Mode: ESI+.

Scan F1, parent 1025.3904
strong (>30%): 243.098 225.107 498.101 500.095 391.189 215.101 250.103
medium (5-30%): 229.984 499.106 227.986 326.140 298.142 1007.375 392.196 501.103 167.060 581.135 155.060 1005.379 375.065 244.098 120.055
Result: Losses from the precursor: H2O to 1007.375, HF to 1005.379. It comes off at 3.4 min.

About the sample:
Organism or sample type: Cyanobacteria
Mass spectrometer: maXis
This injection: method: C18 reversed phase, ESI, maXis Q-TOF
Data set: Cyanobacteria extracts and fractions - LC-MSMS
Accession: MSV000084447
